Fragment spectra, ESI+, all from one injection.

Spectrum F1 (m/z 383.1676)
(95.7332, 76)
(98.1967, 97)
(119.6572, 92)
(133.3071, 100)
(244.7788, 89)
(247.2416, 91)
Ion formula probably C17H28NaO8+. Another ion of the same compound would help confirm this. Much of the strong signal is not assigned to this ion. The spectrum may be mixed. tR 10.5 min. Energy setting: 30.

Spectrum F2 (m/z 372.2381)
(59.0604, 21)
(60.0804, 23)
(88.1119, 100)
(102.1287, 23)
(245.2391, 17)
Fragments with one fitting formula: 88.1119 C5H14N+, 60.0804 C3H10N+, 59.0604 C2H7N2+. No confident formula. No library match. The spectrum may be mixed. tR 11.2 min. Energy setting: 30.

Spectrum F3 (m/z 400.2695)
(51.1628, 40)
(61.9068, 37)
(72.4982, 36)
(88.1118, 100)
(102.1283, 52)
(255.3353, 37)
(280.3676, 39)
Ion formula probably C21H38NO6+. This scan alone may not settle the call. Much of the strong signal is not assigned to this ion. The spectrum may be mixed. tR 11.2 min. Energy setting: 30.

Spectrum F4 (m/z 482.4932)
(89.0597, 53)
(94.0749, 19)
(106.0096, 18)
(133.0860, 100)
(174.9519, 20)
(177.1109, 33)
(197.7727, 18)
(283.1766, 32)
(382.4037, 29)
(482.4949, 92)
Fragments with one fitting formula: 133.0860 C6H13O3+, 89.0597 C4H9O2+. No confident formula. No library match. The spectrum may be mixed. tR 11.2 min. Energy setting: 30.

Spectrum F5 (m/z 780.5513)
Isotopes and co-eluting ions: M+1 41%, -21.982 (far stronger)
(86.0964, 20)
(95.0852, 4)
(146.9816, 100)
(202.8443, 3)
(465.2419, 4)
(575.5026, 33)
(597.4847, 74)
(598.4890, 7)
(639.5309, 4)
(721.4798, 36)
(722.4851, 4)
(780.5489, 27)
Likely formula C42H80NO8P ([M+Na]+, ion C42H80NNaO8P+). Likely class: Glycerophospholipids. tR 11.3 min. Energy setting: 30.
Assigned peaks: m/z 780.5489 precursor; m/z 575.5026 C37H67O4+; m/z 146.9816 C2H5NaO4P+; m/z 86.0964 C5H12N+

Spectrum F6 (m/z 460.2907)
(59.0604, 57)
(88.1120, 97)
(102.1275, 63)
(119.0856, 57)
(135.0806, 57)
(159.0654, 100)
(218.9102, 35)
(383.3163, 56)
Ion formula probably C23H42NO8+. The call may need more than this one scan. The spectrum may be mixed. tR 11.7 min. Energy setting: 30.
Assigned peaks: m/z 159.0654 C7H11O4+; m/z 135.0806 C9H11O+; m/z 119.0856 C9H11+

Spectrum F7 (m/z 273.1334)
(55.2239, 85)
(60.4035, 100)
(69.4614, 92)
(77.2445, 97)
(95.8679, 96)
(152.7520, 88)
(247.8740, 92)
Ion formula probably C13H21O6+. Another ion of the same compound would help confirm this. Much of the strong signal is not assigned to this ion. tR 11.9 min. Energy setting: 30.

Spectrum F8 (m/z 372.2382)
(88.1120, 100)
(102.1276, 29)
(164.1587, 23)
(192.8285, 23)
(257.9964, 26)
Fragments with one fitting formula: 102.1276 C6H16N+, 88.1120 C5H14N+. No confident formula. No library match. The spectrum may be mixed. tR 12.0 min. Energy setting: 30.

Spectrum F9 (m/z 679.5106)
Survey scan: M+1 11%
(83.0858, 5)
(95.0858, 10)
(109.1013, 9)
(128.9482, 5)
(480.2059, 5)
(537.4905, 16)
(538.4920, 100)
The ion is C36H73NO8P+. What was isolated is the M+1 isotope of that ion. tR 12.0 min. Energy setting: 30.

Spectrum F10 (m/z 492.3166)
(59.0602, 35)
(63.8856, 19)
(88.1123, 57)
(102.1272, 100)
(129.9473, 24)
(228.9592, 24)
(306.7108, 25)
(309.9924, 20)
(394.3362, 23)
Fragments with one fitting formula: 102.1272 C6H16N+, 88.1123 C5H14N+, 59.0602 C2H7N2+. No confident formula. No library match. The spectrum may be mixed. tR 12.2 min. Energy setting: 30.

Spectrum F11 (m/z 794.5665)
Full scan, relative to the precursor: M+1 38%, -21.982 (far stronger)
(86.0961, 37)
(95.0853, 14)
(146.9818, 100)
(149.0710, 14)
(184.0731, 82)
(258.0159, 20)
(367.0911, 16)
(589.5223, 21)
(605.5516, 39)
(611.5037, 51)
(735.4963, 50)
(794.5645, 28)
Ion formula probably C43H82NNaO8P+. Likely class: Glycerophospholipids. tR 12.9 min. Energy setting: 30.
Assigned peaks: m/z 794.5645 precursor; m/z 611.5037 C40H67O4+; m/z 605.5516 C42H71NO+•; m/z 589.5223 C41H67NO+•; m/z 146.9818 C2H5NaO4P+; m/z 95.0853 C7H11+; m/z 86.0961 C5H12N+

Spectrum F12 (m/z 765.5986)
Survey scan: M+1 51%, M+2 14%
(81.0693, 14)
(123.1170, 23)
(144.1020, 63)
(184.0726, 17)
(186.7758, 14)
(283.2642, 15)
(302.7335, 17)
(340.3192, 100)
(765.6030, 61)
Fragments with one fitting formula: 144.1020 C7H14NO2+, 123.1170 C9H15+, 81.0693 C6H9+. No confident formula. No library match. tR 12.9 min. Energy setting: 30.

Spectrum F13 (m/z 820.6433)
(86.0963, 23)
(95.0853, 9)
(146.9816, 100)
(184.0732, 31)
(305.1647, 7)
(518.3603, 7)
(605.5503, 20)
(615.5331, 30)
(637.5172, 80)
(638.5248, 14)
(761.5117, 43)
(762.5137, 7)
Fragments with one fitting formula: 95.0853 C7H11+, 86.0963 C5H12N+. No confident formula. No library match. The spectrum may be mixed. tR 13.2 min. Energy setting: 30.

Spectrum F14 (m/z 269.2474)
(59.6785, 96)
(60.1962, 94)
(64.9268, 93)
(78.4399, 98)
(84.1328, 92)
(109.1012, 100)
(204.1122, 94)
Ion formula probably C17H33O2+. Much of the strong signal is not assigned to this ion. The spectrum may be mixed. tR 13.2 min. Energy setting: 30.

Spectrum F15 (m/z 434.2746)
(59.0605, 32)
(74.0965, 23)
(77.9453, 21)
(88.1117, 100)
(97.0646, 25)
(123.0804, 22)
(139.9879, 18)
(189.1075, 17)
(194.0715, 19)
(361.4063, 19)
Fragments with one fitting formula: 123.0804 C8H11O+, 97.0646 C6H9O+, 88.1117 C5H14N+, 74.0965 C4H12N+, 59.0605 C2H7N2+. No confident formula. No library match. The spectrum may be mixed. tR 13.5 min. Energy setting: 30.

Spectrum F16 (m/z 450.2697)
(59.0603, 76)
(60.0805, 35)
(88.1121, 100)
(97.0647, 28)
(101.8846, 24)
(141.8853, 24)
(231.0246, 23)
Fragments with one fitting formula: 97.0647 C6H9O+, 88.1121 C5H14N+, 60.0805 C3H10N+, 59.0603 C2H7N2+. No confident formula. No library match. The spectrum may be mixed. tR 13.7 min. Energy setting: 30.

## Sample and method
Species: Caenorhabditis elegans
MS platform: Thermo Orbitrap ID-X Tribrid
This injection: material: whole worms (day 1 adults); genotype: osm-8(dr170) mutant; medium: NGM plates with OP50, 51 mM NaCl; method: positive mode lipidomics, C18; time: day 1 adult; sample source: C.Elegans tissue
Study: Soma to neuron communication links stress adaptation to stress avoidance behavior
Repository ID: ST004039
